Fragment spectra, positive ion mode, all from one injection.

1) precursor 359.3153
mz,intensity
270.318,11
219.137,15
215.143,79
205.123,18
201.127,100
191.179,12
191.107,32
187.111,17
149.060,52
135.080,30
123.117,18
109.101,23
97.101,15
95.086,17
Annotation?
The ion is C21H43O4+. RT = 32.2 min

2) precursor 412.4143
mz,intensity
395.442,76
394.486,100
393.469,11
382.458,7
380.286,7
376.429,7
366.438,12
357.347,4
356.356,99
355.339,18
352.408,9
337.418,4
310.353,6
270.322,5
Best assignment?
Best ion formula, uncertain: C26H54NO2+. RT = 32.2 min

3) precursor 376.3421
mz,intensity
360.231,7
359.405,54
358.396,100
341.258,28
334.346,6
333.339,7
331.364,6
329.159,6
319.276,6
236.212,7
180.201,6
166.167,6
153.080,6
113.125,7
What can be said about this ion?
Best ion formula, uncertain: C21H46NO4+. This ion alone may not settle the call. RT = 32.3 min

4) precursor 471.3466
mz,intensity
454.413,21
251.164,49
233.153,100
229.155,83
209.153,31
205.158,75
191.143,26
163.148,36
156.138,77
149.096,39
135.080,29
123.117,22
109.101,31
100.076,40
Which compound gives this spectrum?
Ion C30H47O4+, likely [M+H]+ of C30H46O4; structure open. Confidence 0.77. RT = 32.3 min.
Assigned peaks: 109.101 C8H13+; 123.117 C9H15+; 135.080 C9H11O+; 149.096 C10H13O+; 163.148 C12H19+; 191.143 C13H19O+; 205.158 C14H21O+; 209.153 C13H21O2+; 233.153 C15H21O2+; 251.164 C15H23O3+

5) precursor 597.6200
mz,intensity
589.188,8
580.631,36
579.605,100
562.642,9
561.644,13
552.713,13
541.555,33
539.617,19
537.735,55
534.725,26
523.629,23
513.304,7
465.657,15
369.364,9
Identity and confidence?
Reads as inorganic or metal-containing ion. Confidence 0.65. RT = 32.3 min

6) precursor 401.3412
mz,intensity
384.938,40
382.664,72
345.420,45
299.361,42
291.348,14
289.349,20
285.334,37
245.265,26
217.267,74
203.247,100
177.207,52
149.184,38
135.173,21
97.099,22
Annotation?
The ion is C27H45O2+. A better scan would help confirm this. Some main peaks are unassigned, so the spectrum may be mixed. RT = 32.4 min

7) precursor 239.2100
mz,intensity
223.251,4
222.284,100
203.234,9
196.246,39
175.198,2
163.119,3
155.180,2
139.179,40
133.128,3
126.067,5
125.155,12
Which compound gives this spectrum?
The ion is C14H27N2O+. A better scan would help confirm this. Some main peaks are unassigned, so the spectrum may be mixed. RT = 32.5 min

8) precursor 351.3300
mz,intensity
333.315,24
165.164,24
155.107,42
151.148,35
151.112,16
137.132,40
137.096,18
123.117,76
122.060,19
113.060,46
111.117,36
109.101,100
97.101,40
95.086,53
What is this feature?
Fragments with one fitting formula: 151.148 C11H19+, 137.132 C10H17+, 123.117 C9H15+, 111.117 C8H15+, 109.101 C8H13+, 97.101 C7H13+, 95.086 C7H11+. RT = 32.5 min

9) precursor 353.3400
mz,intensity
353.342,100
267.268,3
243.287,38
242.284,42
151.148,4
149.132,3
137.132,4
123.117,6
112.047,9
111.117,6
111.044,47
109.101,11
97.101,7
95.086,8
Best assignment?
Fragments with one fitting formula: 151.148 C11H19+, 149.132 C11H17+, 137.132 C10H17+, 123.117 C9H15+, 111.117 C8H15+, 109.101 C8H13+, 97.101 C7H13+, 95.086 C7H11+. RT = 32.6 min

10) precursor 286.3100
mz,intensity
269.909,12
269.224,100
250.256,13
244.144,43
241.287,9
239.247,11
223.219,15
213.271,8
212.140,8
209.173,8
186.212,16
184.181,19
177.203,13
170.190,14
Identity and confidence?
Best ion formula, uncertain: C18H40NO+. Some main peaks are unassigned, so the spectrum may be mixed. RT = 32.6 min

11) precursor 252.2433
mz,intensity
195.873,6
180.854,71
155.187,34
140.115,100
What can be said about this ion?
Best ion formula, uncertain: C15H30N3+. A better scan would help confirm this. Some main peaks are unassigned, so the spectrum may be mixed. RT = 32.7 min

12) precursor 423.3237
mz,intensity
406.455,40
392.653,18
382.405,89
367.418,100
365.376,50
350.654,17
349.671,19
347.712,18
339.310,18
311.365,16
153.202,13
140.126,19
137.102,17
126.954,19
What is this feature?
Best ion formula, uncertain: C27H44NaO2+. This ion alone may not settle the call. Some main peaks are unassigned, so the spectrum may be mixed. RT = 32.7 min

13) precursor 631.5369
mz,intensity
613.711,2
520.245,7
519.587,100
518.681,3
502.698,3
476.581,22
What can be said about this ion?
Reads as inorganic or metal-containing ion. A better scan would help confirm this. Confidence 0.77. RT = 32.7 min

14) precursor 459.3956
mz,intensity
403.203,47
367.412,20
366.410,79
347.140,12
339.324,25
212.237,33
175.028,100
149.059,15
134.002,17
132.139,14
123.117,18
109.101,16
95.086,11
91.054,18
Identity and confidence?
Fragments with one fitting formula: 132.139 C7H18NO+, 123.117 C9H15+, 109.101 C8H13+, 95.086 C7H11+, 91.054 C7H7+. RT = 32.7 min

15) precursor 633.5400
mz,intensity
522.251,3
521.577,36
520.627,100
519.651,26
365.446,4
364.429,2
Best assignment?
Reads as inorganic or metal-containing ion. Confidence 0.80. RT = 32.8 min

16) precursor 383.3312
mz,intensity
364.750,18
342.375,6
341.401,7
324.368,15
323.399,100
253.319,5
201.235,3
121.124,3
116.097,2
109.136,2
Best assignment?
Best ion formula, uncertain: C27H43O+. A better scan would help confirm this. Some main peaks are unassigned, so the spectrum may be mixed. RT = 32.8 min

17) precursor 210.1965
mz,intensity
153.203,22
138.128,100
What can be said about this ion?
Ion C12H24N3+, likely [M+H]+ of C12H23N3; structure open. A better scan would help confirm this. Confidence 0.79. RT = 32.9 min.
Assigned peaks: 138.128 C9H16N+ loss of C3H8N2

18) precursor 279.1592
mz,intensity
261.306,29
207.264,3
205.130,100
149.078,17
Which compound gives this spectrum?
The ion is C16H23O4+. A better scan would help confirm this. Some main peaks are unassigned, so the spectrum may be mixed. RT = 32.9 min

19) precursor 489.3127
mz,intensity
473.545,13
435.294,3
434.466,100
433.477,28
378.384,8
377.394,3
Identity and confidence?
Best ion formula, uncertain: C29H46O4P+. A better scan would help confirm this. Some main peaks are unassigned, so the spectrum may be mixed. RT = 32.9 min

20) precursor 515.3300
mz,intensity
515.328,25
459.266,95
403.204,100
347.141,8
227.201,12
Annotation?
Ion C31H48O4P+, likely [M+H]+ of C31H47O4P; structure open. A better scan would help confirm this. Confidence 0.71. RT = 32.9 min.
Assigned peaks: 347.141 C19H24O4P+; 403.204 C23H32O4P+; 459.266 C27H40O4P+ loss of C4H8; 515.328 precursor

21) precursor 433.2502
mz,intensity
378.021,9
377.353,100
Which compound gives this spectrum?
Best ion formula, uncertain: C25H38O4P+. A better scan would help confirm this. Some main peaks are unassigned, so the spectrum may be mixed. RT = 33.0 min

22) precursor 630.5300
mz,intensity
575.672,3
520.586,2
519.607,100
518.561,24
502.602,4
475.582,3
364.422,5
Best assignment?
Reads as inorganic or metal-containing ion. A better scan would help confirm this. Confidence 0.76. RT = 33.1 min

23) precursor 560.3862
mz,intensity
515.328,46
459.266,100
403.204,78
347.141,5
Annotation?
Candidate ion formulas, none certain: C33H55NO4P+ (score 0.11, explains 96%). Precursor loses C2H7N to 515.328. RT = 33.1 min

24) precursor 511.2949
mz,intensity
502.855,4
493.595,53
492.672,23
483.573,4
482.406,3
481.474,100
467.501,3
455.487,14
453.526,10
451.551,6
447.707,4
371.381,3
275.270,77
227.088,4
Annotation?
Best ion formula, uncertain: C29H45NaO4P+. This ion alone may not settle the call. RT = 33.1 min

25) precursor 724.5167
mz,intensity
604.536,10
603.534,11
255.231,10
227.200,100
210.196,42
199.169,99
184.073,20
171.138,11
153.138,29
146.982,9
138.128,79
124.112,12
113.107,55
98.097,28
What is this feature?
Fragments with one fitting formula: 153.138 C9H17N2+, 138.128 C9H16N+, 124.112 C8H14N+, 113.107 C6H13N2+, 98.097 C6H12N+. RT = 33.2 min

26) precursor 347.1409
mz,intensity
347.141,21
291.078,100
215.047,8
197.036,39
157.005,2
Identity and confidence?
Candidate ion formulas, none certain: C19H24O4P+ (score 0.58, explains 97%); C20H24ClO3+ (score 0.09, explains 97%). Top candidate: [M+H]+ of C19H23O4P. Under C19H24O4P+: fragments: 291.078 C15H16O4P+, 215.047 C9H12O4P+, 197.036 C9H10O3P+. Precursor loses C4H8 to 291.078. RT = 33.3 min

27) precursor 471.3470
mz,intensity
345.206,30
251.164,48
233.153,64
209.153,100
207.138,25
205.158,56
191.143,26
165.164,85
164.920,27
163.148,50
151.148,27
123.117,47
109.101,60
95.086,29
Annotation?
Ion C30H47O4+, likely [M+H]+ of C30H46O4; structure open. Confidence 0.81. RT = 33.3 min.
Assigned peaks: 95.086 C7H11+; 109.101 C8H13+; 123.117 C9H15+; 151.148 C11H19+; 163.148 C12H19+; 165.164 C12H21+; 191.143 C13H19O+; 205.158 C14H21O+; 207.138 C13H19O2+; 209.153 C13H21O2+; 233.153 C15H21O2+; 251.164 C15H23O3+; 345.206 C21H29O4+

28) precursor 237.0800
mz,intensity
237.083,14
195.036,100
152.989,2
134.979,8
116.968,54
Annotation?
Best ion formula, uncertain: C10H13N4OS+. A better scan would help confirm this. Some main peaks are unassigned, so the spectrum may be mixed. RT = 33.3 min

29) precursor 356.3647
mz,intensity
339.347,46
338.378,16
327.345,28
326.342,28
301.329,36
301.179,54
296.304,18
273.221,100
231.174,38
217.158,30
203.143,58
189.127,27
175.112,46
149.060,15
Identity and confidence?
Not annotated. RT = 33.4 min

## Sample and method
Sample origin: Homo sapiens
Mass spectrometer: LTQ Orbitrap Velos
Sample metadata: method: lipidomics LC-MS/MS positive mode, HSS T3 column, LTQ Orbitrap Velos; treatment: icMERS-CoV infection; time: 24 h; material: primary human airway epithelial cells
Data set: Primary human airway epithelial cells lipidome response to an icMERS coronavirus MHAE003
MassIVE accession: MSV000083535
